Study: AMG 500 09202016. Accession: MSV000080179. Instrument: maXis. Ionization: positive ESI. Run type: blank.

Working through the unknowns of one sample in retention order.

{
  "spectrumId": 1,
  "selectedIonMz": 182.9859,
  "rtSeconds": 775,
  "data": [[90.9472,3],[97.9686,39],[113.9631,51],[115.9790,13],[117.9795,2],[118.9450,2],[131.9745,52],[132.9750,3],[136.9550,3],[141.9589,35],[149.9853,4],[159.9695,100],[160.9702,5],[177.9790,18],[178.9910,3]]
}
Likely inorganic or metal-containing ion.

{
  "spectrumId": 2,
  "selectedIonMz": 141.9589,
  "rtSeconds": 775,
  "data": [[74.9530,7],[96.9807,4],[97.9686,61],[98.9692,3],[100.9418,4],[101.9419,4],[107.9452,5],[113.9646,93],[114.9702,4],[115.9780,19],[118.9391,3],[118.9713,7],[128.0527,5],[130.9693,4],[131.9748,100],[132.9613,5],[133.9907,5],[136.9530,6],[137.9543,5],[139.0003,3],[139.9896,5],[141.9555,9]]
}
Likely inorganic or metal-containing ion.

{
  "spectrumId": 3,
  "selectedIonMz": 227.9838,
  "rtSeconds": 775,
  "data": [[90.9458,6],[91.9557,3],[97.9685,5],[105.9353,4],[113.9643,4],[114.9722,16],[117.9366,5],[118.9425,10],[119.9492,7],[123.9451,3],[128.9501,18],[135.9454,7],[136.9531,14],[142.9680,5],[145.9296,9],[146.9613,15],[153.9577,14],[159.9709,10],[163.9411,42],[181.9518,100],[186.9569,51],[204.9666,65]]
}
Likely inorganic or metal-containing ion.

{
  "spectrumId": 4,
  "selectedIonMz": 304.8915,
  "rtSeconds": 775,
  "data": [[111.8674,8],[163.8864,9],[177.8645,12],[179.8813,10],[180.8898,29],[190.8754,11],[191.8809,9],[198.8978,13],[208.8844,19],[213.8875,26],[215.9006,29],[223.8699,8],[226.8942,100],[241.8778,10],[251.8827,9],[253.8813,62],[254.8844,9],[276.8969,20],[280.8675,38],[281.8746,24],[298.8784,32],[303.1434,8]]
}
Likely inorganic or metal-containing ion.

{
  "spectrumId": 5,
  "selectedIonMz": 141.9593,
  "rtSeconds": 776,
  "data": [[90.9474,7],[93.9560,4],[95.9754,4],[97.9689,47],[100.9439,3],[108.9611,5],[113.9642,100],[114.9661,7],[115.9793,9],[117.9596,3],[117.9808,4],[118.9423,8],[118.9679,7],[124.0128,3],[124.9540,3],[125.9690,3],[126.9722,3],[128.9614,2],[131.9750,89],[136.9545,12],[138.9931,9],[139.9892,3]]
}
Likely inorganic or metal-containing ion.

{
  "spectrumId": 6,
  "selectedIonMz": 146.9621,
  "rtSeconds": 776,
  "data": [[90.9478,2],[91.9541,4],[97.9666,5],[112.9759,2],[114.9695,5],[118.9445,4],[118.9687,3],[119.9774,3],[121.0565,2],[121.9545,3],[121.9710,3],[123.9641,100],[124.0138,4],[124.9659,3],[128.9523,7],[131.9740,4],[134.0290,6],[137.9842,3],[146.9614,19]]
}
Likely inorganic or metal-containing ion.

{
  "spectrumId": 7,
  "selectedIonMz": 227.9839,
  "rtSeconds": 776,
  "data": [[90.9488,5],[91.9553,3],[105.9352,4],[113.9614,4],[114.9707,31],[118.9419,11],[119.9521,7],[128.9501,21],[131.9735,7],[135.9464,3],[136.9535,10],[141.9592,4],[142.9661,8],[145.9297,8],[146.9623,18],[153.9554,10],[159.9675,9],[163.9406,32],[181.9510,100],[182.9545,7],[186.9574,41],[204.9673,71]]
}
Likely inorganic or metal-containing ion.

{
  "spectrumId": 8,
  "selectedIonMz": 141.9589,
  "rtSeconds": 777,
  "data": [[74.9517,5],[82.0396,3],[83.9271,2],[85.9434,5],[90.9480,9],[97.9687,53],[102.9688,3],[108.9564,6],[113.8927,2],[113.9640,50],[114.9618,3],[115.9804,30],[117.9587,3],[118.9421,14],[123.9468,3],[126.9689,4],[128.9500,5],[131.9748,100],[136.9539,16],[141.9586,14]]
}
Likely inorganic or metal-containing ion.

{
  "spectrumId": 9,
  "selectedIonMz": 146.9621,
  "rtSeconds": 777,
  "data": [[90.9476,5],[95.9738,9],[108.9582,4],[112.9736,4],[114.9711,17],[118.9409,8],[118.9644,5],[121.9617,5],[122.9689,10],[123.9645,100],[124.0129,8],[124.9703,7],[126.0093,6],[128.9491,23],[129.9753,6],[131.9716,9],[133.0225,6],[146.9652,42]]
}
Likely inorganic or metal-containing ion.

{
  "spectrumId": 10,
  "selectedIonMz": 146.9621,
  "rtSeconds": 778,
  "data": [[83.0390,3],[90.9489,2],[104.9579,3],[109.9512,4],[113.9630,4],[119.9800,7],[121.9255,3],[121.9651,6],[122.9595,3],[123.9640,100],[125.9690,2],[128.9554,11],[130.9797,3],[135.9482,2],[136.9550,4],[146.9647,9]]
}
Likely inorganic or metal-containing ion. This scan alone may not settle the call.

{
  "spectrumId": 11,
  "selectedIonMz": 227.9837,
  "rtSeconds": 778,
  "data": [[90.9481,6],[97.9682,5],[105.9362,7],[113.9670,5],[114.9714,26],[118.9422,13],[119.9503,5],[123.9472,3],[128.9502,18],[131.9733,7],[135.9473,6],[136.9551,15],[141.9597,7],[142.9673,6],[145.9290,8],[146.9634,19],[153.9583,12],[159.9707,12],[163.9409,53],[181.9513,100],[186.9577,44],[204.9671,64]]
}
Likely inorganic or metal-containing ion.

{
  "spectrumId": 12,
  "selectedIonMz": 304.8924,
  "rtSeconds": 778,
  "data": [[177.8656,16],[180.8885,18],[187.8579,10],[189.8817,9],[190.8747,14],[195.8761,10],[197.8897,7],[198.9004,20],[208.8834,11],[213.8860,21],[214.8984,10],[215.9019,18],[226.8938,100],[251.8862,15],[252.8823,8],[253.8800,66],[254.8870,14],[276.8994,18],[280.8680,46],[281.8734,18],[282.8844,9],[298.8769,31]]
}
Likely inorganic or metal-containing ion.

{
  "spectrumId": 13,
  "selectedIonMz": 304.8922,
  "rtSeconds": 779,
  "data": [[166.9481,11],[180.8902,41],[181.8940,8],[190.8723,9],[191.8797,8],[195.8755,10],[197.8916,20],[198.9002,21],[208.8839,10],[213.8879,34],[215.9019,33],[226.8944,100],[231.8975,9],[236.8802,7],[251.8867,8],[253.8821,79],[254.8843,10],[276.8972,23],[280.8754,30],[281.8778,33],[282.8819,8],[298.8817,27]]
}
Likely inorganic or metal-containing ion.

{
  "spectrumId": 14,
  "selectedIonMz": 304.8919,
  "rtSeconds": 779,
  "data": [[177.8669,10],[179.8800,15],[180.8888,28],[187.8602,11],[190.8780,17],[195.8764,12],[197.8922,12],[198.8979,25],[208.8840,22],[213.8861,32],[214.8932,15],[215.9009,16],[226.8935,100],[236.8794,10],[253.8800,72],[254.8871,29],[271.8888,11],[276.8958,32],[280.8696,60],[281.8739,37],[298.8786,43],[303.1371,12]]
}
Likely inorganic or metal-containing ion.

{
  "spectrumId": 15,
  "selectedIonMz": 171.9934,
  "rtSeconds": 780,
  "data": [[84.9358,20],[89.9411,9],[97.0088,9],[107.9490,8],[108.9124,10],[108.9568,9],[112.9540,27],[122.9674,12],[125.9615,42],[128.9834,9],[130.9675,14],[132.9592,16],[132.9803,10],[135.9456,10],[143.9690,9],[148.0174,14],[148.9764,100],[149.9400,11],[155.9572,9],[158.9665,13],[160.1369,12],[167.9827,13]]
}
Likely inorganic or metal-containing ion. This scan alone may not settle the call.
